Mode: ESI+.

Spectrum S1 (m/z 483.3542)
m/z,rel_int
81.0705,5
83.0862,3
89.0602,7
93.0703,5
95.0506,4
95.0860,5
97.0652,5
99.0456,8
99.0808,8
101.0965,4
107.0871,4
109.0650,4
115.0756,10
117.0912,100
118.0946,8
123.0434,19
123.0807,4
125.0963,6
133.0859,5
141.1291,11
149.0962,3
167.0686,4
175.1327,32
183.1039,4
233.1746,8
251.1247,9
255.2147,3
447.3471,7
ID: [M+H]+ of C24H50O9; best candidate, uncertain: PPG (8), CC(O)COC(C)COC(C)COC(C)COC(C)COC(C)COC(C)COC(C)CO. Class: Organooxygen compounds. This scan alone may not settle the call. Confidence 0.54. RT 3.9 min.
Ranked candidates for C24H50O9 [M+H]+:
PPG (8), CC(O)COC(C)COC(C)COC(C)COC(C)COC(C)COC(C)COC(C)CO, p=54%
other, p=46%

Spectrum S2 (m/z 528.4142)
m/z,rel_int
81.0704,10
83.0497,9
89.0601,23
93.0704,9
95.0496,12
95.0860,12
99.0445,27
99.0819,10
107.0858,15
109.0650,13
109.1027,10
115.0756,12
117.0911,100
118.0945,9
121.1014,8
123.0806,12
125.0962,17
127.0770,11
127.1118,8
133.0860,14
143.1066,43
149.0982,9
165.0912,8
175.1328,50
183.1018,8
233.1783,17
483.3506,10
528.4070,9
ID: Low-mass fragments fit 117.0911 C6H13O2+, 99.0445 C5H7O2+, 89.0601 C4H9O2+. RT 3.9 min.

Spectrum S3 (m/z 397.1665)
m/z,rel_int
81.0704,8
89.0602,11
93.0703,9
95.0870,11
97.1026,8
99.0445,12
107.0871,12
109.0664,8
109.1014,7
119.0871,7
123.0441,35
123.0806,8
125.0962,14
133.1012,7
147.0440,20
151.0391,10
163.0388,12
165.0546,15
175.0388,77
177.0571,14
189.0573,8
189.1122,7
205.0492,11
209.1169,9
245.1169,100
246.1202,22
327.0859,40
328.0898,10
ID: Low-mass fragments fit 125.0962 C8H13O+, 123.0441 C7H7O2+, 99.0445 C5H7O2+. RT 3.9 min.

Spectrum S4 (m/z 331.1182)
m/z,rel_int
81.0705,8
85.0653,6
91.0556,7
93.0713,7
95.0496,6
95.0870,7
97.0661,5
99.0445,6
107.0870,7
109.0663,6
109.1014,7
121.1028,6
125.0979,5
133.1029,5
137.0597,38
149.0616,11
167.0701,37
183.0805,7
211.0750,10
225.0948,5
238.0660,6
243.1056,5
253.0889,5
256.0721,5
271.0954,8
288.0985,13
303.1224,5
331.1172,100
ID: C18H19O6+; most likely C18H18O6 as [M+H]+. No structure assigned. Confidence 0.81. RT 3.9 min.

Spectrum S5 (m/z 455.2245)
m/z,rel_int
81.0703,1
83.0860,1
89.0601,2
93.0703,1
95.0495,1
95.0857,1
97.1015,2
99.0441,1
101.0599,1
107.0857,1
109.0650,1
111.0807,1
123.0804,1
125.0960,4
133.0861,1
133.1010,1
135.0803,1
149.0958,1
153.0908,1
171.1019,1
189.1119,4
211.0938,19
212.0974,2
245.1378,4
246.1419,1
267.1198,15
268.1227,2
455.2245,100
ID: Tentative composition C21H36NaO9+. RT 4.0 min.

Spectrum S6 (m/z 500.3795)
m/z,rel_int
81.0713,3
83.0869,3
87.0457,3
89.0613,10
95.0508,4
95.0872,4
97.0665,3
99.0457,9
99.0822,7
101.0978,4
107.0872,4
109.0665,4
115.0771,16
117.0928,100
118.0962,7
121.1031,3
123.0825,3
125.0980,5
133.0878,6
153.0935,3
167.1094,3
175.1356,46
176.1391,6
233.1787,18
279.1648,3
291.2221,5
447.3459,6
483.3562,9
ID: Composition C24H54NO9+; not identified further. This scan alone may not settle the call. Some main peaks are unassigned, so the spectrum may be mixed. RT 4.0 min.

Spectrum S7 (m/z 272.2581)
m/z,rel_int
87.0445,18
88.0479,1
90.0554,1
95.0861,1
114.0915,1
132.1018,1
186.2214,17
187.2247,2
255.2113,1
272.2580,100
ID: Fragments: 186.2214 C12H28N+, 132.1018 C6H14NO2+, 90.0554 C3H8NO2+, 87.0445 C4H7O2+. [M]+ of C16H34NO2; probably 3-carboxypropyl-decyl-dimethylazanium, CCCCCCCCCC[N+](C)(C)CCCC(=O)O or a near isomer. Class: Fatty Acyls. Confidence 0.76. RT 4.0 min.
Ranked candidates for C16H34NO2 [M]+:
3-carboxypropyl-decyl-dimethylazanium, CCCCCCCCCC[N+](C)(C)CCCC(=O)O, p=76%
other, p=24%

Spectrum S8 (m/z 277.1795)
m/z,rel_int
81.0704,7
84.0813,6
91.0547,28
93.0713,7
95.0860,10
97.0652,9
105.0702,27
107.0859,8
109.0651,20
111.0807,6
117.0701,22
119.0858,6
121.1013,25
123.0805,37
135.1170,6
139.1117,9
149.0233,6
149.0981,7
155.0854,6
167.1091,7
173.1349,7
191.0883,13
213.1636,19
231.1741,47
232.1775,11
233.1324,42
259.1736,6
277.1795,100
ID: Losses from the precursor: CH2O2 to 231.1741, CH2O2 + H2O to 213.1636. Low-mass fragments fit 123.0805 C8H11O+, 105.0702 C8H9+, 91.0547 C7H7+. RT 4.0 min.

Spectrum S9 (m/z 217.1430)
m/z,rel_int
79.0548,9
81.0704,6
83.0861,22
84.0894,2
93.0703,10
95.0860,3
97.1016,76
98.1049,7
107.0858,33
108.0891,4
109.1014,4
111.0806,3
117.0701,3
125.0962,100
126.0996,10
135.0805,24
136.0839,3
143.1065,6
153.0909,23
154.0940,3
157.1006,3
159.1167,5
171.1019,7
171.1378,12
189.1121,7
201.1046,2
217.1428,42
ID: Losses from the precursor: CH2O2 to 171.1378. Main product ions: 125.0962 C8H13O+, 107.0858 C8H11+, 97.1016 C7H13+. [M+H]+ of C11H20O4; best candidate, uncertain: azelaic acid monoethyl ester, CCOC(=O)CCCCCCCC(=O)O. Confidence 0.55. RT 4.0 min.
Ranked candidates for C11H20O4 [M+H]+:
azelaic acid monoethyl ester, CCOC(=O)CCCCCCCC(=O)O, p=55%
Undecanedioic acid, O=C(O)CCCCCCCCCC(=O)O, p=3%
other, p=42%

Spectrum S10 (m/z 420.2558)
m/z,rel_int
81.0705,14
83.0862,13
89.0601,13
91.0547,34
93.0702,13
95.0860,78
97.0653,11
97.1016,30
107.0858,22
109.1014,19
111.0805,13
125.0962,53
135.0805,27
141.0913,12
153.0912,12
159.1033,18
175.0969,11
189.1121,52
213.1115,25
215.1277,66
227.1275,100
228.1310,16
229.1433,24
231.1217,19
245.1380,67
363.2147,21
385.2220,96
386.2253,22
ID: Low-mass fragments fit 125.0962 C8H13O+, 95.0860 C7H11+, 91.0547 C7H7+. RT 4.0 min.

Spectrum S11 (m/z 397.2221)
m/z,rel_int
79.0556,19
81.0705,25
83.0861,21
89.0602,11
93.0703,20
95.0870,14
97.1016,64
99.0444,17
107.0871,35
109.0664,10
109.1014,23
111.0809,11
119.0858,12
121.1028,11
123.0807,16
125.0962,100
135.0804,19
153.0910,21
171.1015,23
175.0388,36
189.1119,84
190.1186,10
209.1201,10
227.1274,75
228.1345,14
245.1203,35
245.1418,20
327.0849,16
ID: Low-mass fragments fit 125.0962 C8H13O+, 97.1016 C7H13+, 81.0705 C6H9+. Candidate ion formulas, none certain: C21H33O7+ (score 0.45, explains 74%). RT 4.0 min.

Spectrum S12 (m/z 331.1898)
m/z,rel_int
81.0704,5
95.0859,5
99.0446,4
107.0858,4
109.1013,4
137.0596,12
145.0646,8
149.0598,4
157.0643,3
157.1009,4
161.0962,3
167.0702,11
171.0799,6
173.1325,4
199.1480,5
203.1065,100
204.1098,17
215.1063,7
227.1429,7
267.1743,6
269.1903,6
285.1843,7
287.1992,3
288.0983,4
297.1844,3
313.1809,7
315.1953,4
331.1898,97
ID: [M+H]+ of C20H26O4; a weak lead is 15-Hydroxy-7-oxodehydroabietic acid, CC(C)(O)c1ccc2c(c1)C(=O)CC1C(C)(C(=O)O)CCCC21C or something close to it. Confidence 0.53. RT 4.0 min.
Ranked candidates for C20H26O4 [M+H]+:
15-Hydroxy-7-oxodehydroabietic acid, CC(C)(O)c1ccc2c(c1)C(=O)CC1C(C)(C(=O)O)CCCC21C, p=19%
other, p=81%

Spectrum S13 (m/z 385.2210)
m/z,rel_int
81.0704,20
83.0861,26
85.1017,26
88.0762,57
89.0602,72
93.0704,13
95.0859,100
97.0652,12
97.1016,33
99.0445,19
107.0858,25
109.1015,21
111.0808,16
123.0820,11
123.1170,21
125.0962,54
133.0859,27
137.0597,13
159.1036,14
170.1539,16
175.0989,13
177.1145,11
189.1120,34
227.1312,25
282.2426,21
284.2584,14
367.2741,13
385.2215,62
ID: Tentative composition C20H33O7+. This ion alone may not settle the call. Confidence 0.58. RT 4.0 min.

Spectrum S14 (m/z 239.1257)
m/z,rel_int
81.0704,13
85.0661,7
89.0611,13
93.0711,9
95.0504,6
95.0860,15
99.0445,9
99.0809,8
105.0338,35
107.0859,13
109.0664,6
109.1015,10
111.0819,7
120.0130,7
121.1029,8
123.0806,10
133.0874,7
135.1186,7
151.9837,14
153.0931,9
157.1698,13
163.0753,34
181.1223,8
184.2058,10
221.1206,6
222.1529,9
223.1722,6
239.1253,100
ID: Composition C11H20NaO4+; not identified further. This ion alone may not settle the call. RT 4.0 min.

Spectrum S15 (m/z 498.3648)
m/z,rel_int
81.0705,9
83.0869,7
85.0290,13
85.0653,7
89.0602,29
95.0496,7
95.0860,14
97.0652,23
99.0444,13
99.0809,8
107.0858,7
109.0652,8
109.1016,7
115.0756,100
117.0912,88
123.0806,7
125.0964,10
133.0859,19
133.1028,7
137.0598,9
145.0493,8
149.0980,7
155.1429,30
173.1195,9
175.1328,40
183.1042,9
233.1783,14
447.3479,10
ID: Assigned ions: 117.0912 C6H13O2+, 115.0756 C6H11O2+. C24H52NO9+; most likely C24H48O9 as [M+NH4]+. No structure assigned. Confidence 0.71. RT 4.0 min.

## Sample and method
Organism or sample type: Homo sapiens
MS platform: Q Exactive
Preparation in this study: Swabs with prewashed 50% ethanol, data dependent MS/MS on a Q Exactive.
Extract: 50% ethanol swab
Material: skin or object surface swab
Study: MS Group 4 Person 4.1 through 4.4
Repository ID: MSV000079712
